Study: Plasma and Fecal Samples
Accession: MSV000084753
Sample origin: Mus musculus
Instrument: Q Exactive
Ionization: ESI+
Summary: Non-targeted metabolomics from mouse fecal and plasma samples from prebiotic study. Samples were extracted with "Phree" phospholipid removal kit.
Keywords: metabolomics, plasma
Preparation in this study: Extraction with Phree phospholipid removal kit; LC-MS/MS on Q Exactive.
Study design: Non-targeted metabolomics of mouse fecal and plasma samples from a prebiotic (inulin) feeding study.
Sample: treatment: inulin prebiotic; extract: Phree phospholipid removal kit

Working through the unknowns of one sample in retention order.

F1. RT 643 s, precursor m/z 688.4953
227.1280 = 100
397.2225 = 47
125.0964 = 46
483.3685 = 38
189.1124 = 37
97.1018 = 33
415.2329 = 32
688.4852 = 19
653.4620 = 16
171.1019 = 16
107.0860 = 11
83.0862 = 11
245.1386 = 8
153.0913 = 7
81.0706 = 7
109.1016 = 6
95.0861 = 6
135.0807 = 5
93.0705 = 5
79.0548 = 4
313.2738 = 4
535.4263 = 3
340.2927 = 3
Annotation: Best ion formula, uncertain: C37H70NO10+.
Fragment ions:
- 653.4620 C37H65O9+
- 483.3685 C28H51O6+
- 415.2329 C21H35O8+
- 245.1386 C12H21O5+
- 227.1280 C12H19O4+
- 189.1124 C9H17O4+
- 171.1019 C9H15O3+
- 153.0913 C9H13O2+
- 135.0807 C9H11O+
- 125.0964 C8H13O+
- 109.1016 C8H13+
- 107.0860 C8H11+
- 97.1018 C7H13+
- 95.0861 C7H11+
- 93.0705 C7H9+
- 83.0862 C6H11+
- 81.0706 C6H9+

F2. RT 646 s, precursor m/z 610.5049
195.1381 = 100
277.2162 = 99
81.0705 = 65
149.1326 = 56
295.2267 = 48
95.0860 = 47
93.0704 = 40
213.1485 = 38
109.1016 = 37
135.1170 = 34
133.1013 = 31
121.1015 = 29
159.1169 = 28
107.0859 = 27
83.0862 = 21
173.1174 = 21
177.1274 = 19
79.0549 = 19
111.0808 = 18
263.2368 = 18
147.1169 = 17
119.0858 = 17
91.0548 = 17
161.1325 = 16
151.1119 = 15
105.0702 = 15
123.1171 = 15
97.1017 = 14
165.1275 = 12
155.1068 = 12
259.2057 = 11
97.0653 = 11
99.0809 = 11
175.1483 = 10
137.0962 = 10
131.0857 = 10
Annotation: Ion C36H68NO6+, likely [M+NH4]+ of C36H64O6; structure open. (p = 0.76).
Fragment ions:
- 295.2267 C18H31O3+
- 277.2162 C18H29O2+
- 263.2368 C18H31O+
- 259.2057 C18H27O+
- 213.1485 C12H21O3+
- 195.1381 C12H19O2+
- 177.1274 C12H17O+
- 175.1483 C13H19+
- 173.1174 C9H17O3+
- 165.1275 C11H17O+
- 161.1325 C12H17+
- 159.1169 C12H15+
- 155.1068 C9H15O2+
- 151.1119 C10H15O+
- 149.1326 C11H17+
- 147.1169 C11H15+
- 137.0962 C9H13O+
- 135.1170 C10H15+
- 133.1013 C10H13+
- 131.0857 C10H11+
- 123.1171 C9H15+
- 121.1015 C9H13+
- 119.0858 C9H11+
- 111.0808 C7H11O+
- 109.1016 C8H13+
- 107.0859 C8H11+
- 105.0702 C8H9+
- 99.0809 C6H11O+
- 97.1017 C7H13+
- 97.0653 C6H9O+
- 95.0860 C7H11+
- 93.0704 C7H9+
- 91.0548 C7H7+
- 83.0862 C6H11+
- 81.0705 C6H9+
- 79.0549 C6H7+

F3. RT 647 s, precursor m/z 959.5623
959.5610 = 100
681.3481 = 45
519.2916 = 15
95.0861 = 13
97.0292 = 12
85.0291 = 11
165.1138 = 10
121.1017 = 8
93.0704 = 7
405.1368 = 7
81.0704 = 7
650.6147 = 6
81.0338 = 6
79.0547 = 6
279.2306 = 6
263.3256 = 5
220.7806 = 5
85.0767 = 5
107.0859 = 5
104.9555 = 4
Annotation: By mass alone: 121.1017 C9H13+, 107.0859 C8H11+, 97.0292 C5H5O2+, 95.0861 C7H11+, 93.0704 C7H9+, 85.0767 C4H9N2+, 85.0291 C4H5O2+, 81.0704 C6H9+, 81.0338 C5H5O+, 79.0547 C6H7+.
